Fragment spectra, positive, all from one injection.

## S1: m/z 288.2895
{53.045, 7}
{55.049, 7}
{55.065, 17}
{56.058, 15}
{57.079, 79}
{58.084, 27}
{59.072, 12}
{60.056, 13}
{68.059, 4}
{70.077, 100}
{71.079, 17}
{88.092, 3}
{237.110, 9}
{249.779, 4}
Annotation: Composition C17H38NO2+; not identified further. This scan alone may not settle the call. Much of the strong signal is not assigned to this ion. Retention time: 126 s.

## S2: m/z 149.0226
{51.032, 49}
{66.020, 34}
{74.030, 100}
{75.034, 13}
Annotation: Ion formula probably C8H5O3+. This scan alone may not settle the call. Much of the strong signal is not assigned to this ion. Retention time: 127 s.

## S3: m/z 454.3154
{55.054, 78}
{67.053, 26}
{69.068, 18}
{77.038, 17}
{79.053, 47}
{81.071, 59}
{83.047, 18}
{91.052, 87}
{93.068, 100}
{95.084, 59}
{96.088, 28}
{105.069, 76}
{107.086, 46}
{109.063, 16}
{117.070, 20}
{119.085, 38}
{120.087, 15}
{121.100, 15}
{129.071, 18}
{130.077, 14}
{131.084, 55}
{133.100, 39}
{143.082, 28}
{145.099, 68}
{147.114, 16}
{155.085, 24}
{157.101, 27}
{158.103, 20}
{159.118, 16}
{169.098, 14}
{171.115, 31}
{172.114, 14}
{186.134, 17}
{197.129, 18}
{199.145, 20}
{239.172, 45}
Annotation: Ion formula probably C25H44NO6+. Estimated probability 0.67. Retention time: 131 s.
Annotated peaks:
- 171.115: C13H15+
- 159.118: C12H15+
- 157.101: C12H13+
- 155.085: C12H11+
- 133.100: C10H13+
- 131.084: C10H11+
- 129.071: C10H9+
- 121.100: C9H13+
- 119.085: C9H11+
- 117.070: C9H9+
- 109.063: C7H9O+
- 107.086: C8H11+
- 105.069: C8H9+
- 95.084: C7H11+
- 93.068: C7H9+
- 81.071: C6H9+
- 79.053: C6H7+
- 77.038: C6H5+
- 67.053: C5H7+
- 55.054: C4H7+

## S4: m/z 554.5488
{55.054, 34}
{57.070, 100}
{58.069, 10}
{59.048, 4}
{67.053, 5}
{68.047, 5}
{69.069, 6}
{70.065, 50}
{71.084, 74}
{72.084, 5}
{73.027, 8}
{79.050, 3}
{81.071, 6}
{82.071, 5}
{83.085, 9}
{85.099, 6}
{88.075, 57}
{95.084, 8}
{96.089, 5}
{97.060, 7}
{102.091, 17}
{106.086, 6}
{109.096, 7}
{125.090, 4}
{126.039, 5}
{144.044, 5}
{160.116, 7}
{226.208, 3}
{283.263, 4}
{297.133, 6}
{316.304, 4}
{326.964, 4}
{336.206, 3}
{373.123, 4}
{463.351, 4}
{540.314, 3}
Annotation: Ion formula probably C35H72NO3+. Estimated probability 0.88. Retention time: 133 s.
Annotated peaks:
- 95.084: C7H11+
- 83.085: C6H11+
- 73.027: C3H5O2+
- 71.084: C5H11+
- 69.069: C5H9+
- 67.053: C5H7+
- 57.070: C4H9+
- 55.054: C4H7+

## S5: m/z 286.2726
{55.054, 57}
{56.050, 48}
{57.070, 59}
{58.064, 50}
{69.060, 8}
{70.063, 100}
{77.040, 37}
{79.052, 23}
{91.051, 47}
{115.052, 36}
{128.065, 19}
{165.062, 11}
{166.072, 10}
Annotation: Likely formula C17H35NO2 ([M+H]+, ion C17H36NO2+). Much of the strong signal is not assigned to this ion. Retention time: 133 s.

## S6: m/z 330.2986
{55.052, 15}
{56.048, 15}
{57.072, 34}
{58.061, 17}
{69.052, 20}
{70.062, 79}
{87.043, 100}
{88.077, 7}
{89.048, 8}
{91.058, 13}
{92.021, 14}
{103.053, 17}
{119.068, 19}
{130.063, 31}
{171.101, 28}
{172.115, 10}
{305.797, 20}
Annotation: Ion formula probably C19H40NO3+. Estimated probability 0.85. Retention time: 138 s.
Annotated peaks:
- 171.101: C9H15O3+ loss of C10H25N
- 119.068: C5H11O3+
- 103.053: C8H7+
- 88.077: C4H10NO+
- 87.043: C4H7O2+
- 56.048: C3H6N+
- 55.052: C4H7+

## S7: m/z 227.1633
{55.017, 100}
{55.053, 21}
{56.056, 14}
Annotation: Likely formula C13H22O3 ([M+H]+, ion C13H23O3+). Estimated probability 0.76. Retention time: 140 s.
Annotated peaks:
- 55.053: C4H7+ loss of C9H16O3
- 55.017: C3H3O+ loss of C10H20O2

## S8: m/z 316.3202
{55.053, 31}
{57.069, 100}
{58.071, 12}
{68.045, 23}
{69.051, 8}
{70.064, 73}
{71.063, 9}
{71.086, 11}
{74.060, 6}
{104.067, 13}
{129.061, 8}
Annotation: [M+H]+ of C19H41NO2; a weak lead is 2-[2-hydroxyethyl(pentadecyl)amino]ethanol, CCCCCCCCCCCCCCCN(CCO)CCO or something close to it. Class: Organonitrogen compounds. Estimated probability 0.54. Retention time: 141 s.
Possible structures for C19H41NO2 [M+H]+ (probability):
- 2-[2-hydroxyethyl(pentadecyl)amino]ethanol, CCCCCCCCCCCCCCCN(CCO)CCO: 54%
- something else: 46%
Annotated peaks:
- 74.060: C3H8NO+
- 71.086: C5H11+
- 70.064: C4H8N+
- 57.069: C4H9+
- 55.053: C4H7+

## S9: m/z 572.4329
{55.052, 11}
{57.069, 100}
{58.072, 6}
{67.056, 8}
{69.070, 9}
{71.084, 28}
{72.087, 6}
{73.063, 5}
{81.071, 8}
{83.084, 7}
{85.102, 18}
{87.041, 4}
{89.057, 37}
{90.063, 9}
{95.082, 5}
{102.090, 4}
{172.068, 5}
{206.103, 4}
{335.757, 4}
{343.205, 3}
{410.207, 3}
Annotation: Ion formula probably C28H62NO10+. This scan alone may not settle the call. Estimated probability 0.73. Retention time: 143 s.
Possible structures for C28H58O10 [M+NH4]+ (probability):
- CCCCCCCCCCOCCOCCOCCOCCOCCOCCOCCOCCOCCO: 30%
- something else: 70%
Annotated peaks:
- 206.103: C8H16NO5+
- 85.102: C6H13+
- 83.084: C6H11+
- 81.071: C6H9+
- 71.084: C5H11+
- 69.070: C5H9+
- 57.069: C4H9+

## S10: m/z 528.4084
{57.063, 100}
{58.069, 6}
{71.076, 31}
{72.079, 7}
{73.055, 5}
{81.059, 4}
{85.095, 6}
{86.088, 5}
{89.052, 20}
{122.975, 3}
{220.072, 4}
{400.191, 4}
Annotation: Ion formula probably C26H58NO9+. This scan alone may not settle the call. Much of the strong signal is not assigned to this ion. Retention time: 143 s.

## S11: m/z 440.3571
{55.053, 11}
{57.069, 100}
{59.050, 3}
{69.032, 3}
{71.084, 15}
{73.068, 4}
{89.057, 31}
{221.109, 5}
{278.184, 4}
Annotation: Likely formula C22H46O7 ([M+NH4]+, ion C22H50NO7+). Class: Organooxygen compounds. Estimated probability 0.83. Retention time: 145 s.
Possible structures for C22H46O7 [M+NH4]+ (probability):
- CCCCCCCCCCOCCOCCOCCOCCOCCOCCO: 50%
- something else: 50%
Annotated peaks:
- 71.084: C5H11+
- 57.069: C4H9+
- 55.053: C4H7+

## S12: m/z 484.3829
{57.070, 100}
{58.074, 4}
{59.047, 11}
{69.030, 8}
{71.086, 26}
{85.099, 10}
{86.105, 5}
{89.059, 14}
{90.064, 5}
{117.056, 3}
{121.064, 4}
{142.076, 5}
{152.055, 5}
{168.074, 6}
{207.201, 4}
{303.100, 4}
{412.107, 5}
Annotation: Likely formula C24H50O8 ([M+NH4]+, ion C24H54NO8+). Class: Organooxygen compounds. Estimated probability 0.88. Retention time: 145 s.
Possible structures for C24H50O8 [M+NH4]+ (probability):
- CCCCCCCCCCOCCOCCOCCOCCOCCOCCOCCO: 50%
- CC(C)CCCCCCCOCCOCCOCCOCCOCCOCCOCCO: 5%
- CCCCCCCCOCCOCCOCCOCCOCCOCCOCCOCC: 4%
- something else: 41%
Annotated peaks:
- 152.055: C4H10NO5+
- 121.064: C8H9O+
- 89.059: C4H9O2+
- 71.086: C5H11+
- 59.047: C3H7O+
- 57.070: C4H9+

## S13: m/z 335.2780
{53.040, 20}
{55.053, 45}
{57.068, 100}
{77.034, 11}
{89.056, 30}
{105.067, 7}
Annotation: Ion formula probably C18H39O5+. Estimated probability 0.72. Retention time: 146 s.
Possible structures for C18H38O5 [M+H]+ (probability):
- 2-[2-[2-(2-decoxyethoxy)ethoxy]ethoxy]ethanol, CCCCCCCCCCOCCOCCOCCOCCO: 25%
- 2-[2-[2-[2-(8-methylnonoxy)ethoxy]ethoxy]ethoxy]ethanol, CC(C)CCCCCCCOCCOCCOCCOCCO: 4%
- 2-[2-[2-[2-(3-methylnonoxy)ethoxy]ethoxy]ethoxy]ethanol, CCCCCCC(C)CCOCCOCCOCCOCCO: 3%
- something else: 68%
Annotated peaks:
- 57.068: C4H9+
- 55.053: C4H7+
- 53.040: C4H5+

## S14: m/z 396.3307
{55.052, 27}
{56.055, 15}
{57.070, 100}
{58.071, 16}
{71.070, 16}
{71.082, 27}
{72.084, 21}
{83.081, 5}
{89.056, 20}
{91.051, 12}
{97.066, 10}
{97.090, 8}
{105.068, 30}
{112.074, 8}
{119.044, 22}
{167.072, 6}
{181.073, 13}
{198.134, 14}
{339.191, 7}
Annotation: Ion formula probably C20H46NO6+. This scan alone may not settle the call. Much of the strong signal is not assigned to this ion. Retention time: 147 s.

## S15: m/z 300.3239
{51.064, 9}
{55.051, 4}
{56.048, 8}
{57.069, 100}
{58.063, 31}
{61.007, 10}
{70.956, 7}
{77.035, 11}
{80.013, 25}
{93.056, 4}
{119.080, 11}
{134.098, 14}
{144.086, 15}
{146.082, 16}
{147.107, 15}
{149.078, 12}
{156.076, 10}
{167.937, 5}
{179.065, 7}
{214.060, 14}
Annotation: Ion formula probably C19H42NO+. This scan alone may not settle the call. Much of the strong signal is not assigned to this ion. Retention time: 149 s.

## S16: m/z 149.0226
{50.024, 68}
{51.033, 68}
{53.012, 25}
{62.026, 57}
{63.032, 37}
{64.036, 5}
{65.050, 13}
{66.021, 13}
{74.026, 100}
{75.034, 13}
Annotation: Ion formula probably C8H5O3+. Much of the strong signal is not assigned to this ion. Retention time: 154 s.

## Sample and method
Sample origin: Antarctic bacteria
Mass spectrometer: Agilent QTOF
Preparation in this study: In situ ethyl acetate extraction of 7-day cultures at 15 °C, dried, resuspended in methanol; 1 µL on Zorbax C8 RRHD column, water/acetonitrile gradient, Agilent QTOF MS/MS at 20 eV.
Medium: CGA
Project: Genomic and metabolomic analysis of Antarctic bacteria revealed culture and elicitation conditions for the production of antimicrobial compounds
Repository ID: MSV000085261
